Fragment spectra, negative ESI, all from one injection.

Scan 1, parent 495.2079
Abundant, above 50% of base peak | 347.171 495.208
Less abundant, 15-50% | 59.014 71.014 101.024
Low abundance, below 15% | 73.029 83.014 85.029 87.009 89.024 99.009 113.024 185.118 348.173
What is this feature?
Ion C21H35O13-, likely [M-H]- of C21H36O13; structure open. Energy setting: 27.5.
Fragment ions: 59.014 C2H3O2-; 71.014 C3H3O2-; 73.029 C3H5O2-; 83.014 C4H3O2-; 85.029 C4H5O2-; 87.009 C3H3O3-; 99.009 C4H3O3-; 101.024 C4H5O3-; 113.024 C5H5O3-; 495.208 C21H35O13- (precursor)

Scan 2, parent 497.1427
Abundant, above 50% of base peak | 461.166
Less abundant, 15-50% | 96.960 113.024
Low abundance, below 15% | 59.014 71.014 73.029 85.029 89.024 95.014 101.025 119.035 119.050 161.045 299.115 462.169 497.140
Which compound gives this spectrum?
Ion formula C20H30ClO12-; adduct and structure open. Energy setting: 27.5.

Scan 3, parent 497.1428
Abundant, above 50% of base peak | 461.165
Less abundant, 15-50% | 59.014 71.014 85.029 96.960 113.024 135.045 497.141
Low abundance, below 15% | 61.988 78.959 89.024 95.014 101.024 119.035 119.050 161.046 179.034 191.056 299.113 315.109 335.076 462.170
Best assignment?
Ion formula C20H30ClO12-; adduct and structure open. Energy setting: 27.5.

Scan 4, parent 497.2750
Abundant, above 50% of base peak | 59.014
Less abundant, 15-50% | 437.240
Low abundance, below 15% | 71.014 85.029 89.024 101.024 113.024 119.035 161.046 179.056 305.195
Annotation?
Best ion formula, uncertain: C26H41O9-. Energy setting: 27.5.
Fragment ions: 59.014 C2H3O2-; 71.014 C3H3O2-; 85.029 C4H5O2-; 89.024 C3H5O3-; 101.024 C4H5O3-; 113.024 C5H5O3-; 119.035 C4H7O4-

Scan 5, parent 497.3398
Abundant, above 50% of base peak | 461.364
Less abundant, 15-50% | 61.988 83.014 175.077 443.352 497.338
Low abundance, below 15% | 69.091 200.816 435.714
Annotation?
Precursor loses HCl to 461.364. Small ions: 83.014 C4H3O2-. Energy setting: 27.5.

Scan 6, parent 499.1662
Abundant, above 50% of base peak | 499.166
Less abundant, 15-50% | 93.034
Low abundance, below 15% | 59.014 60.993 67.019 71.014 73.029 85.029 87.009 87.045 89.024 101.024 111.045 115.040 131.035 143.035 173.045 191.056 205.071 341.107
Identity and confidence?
Small ions: 115.040 C5H7O3-, 111.045 C6H7O2-, 101.024 C4H5O3-, 93.034 C6H5O-, 87.009 C3H3O3-, 85.029 C4H5O2-, 73.029 C3H5O2-, 71.014 C3H3O2-, 67.019 C4H3O-, 59.014 C2H3O2-. Energy setting: 27.5.

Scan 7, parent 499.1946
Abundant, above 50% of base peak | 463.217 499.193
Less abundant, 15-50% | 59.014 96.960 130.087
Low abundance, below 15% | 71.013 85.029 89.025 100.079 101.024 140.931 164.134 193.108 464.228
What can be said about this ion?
Small ions: 130.087 C6H12NO2-, 89.025 C3H5O3-, 85.029 C4H5O2-, 59.014 C2H3O2-. Energy setting: 27.5.

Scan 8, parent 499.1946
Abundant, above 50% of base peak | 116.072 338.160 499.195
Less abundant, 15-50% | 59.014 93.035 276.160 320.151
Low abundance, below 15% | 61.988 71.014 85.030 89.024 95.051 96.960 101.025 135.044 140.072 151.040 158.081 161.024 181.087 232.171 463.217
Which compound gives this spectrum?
Small ions: 140.072 C7H10NO2-, 116.072 C5H10NO2-, 101.025 C4H5O3-, 95.051 C6H7O-, 93.035 C6H5O-, 89.024 C3H5O3-, 85.030 C4H5O2-, 71.014 C3H3O2-, 59.014 C2H3O2-. Energy setting: 27.5.

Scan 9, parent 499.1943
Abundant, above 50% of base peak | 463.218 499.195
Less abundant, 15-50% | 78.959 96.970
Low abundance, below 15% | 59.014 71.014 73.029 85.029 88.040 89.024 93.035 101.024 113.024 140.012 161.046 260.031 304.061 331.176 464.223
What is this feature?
Ion C21H36ClO11-, likely [M+Cl]- of C21H36O11; structure open. Energy setting: 27.5.
Fragment ions: 59.014 C2H3O2-; 71.014 C3H3O2-; 73.029 C3H5O2-; 78.959 CClO2-; 85.029 C4H5O2-; 89.024 C3H5O3-; 96.970 CH2ClO3-; 101.024 C4H5O3-; 113.024 C5H5O3-; 161.046 C6H9O5-; 499.195 C21H36ClO11- (precursor)
Possible structures for C21H36O11 [M+Cl]- (probability): CC12CCC(C(OC3OC(COC4OCC(O)(CO)C4O)C(O)C(O)C3O)C1)C(C)(C)O2 (0.08); CC1(C)C2CC(OC3OC(COC4OCC(O)(CO)C4O)C(O)C(O)C3O)C1(C)CC2O (0.07); not listed (0.85)

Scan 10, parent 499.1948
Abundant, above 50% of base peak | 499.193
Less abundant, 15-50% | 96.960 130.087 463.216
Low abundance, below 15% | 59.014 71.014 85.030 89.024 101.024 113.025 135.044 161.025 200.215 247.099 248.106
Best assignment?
Small ions: 130.087 C6H12NO2-, 113.025 C5H5O3-, 101.024 C4H5O3-, 89.024 C3H5O3-, 85.030 C4H5O2-, 71.014 C3H3O2-, 59.014 C2H3O2-. Energy setting: 27.5.

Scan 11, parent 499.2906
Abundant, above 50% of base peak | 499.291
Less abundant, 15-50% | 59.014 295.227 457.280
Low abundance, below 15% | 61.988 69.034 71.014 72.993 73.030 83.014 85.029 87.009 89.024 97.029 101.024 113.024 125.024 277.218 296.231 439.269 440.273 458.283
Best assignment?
Ion formula C26H43O9-; adduct and structure open. Energy setting: 27.5.

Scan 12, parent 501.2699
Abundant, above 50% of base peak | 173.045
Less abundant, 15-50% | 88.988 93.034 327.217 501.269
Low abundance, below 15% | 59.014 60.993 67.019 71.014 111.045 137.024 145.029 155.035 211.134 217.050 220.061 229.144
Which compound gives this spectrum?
Small ions: 93.034 C6H5O-, 59.014 C2H3O2-. Energy setting: 27.5.

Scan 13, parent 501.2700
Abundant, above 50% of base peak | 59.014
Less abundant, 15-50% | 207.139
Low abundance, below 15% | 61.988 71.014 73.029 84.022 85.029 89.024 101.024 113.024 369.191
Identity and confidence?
Small ions: 101.024 C4H5O3-, 89.024 C3H5O3-, 71.014 C3H3O2-, 59.014 C2H3O2-. Energy setting: 27.5.

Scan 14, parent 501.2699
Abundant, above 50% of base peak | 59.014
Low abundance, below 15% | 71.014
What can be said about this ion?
Small ions: 59.014 C2H3O2-. Tentative formulas, best first: C25H41O10-, score 0.63. Energy setting: 27.5.

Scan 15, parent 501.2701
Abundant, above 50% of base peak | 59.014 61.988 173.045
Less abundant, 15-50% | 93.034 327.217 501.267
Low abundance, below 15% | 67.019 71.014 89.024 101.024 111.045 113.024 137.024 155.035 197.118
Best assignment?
Small ions: 93.034 C6H5O-, 71.014 C3H3O2-, 59.014 C2H3O2-. Energy setting: 27.5.

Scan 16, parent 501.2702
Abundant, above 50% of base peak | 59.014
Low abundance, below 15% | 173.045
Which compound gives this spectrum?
Best ion formula, uncertain: C25H41O10-. Energy setting: 27.5.
Fragment ions: 59.014 C2H3O2-; 173.045 C7H9O5-

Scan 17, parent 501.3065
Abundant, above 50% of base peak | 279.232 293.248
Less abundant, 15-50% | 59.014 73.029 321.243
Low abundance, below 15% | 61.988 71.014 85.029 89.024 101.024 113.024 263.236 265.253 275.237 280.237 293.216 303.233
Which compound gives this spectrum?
Ion C26H45O9-, likely [M+CH3COO]- of C24H42O7; structure open. Energy setting: 27.5.

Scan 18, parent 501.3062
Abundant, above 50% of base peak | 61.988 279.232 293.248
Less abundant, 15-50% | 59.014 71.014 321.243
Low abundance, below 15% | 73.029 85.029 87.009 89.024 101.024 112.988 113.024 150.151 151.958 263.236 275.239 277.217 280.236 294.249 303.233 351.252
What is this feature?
Best ion formula, uncertain: C26H45O9-. Energy setting: 27.5.

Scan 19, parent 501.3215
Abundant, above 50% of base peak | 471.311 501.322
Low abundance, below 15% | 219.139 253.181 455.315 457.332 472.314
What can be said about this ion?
Ion formula C30H45O6-; adduct and structure open. Energy setting: 27.5.

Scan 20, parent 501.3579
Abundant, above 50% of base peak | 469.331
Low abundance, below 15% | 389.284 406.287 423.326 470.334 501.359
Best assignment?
Ion C31H49O5-, likely [M-H]- of C31H50O5; structure open. Energy setting: 27.5.

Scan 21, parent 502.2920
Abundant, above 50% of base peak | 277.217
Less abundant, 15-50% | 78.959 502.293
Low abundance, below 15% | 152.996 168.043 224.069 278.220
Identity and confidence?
Ion C25H45NO7P-, likely [M-H]- of C25H46NO7P; structure open. Energy setting: 27.5.

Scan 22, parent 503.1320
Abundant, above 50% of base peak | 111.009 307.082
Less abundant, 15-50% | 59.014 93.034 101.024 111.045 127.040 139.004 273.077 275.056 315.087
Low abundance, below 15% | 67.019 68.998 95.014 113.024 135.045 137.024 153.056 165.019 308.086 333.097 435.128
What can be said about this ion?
Small ions: 153.056 C8H9O3-, 137.024 C7H5O3-, 127.040 C6H7O3-, 113.024 C5H5O3-, 111.045 C6H7O2-, 111.009 C5H3O3-, 101.024 C4H5O3-, 95.014 C5H3O2-, 93.034 C6H5O-, 67.019 C4H3O-, 59.014 C2H3O2-. Energy setting: 27.5.

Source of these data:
Organism listed for the study: Osmanthus fragrans
Instrument: Q Exactive
Dataset: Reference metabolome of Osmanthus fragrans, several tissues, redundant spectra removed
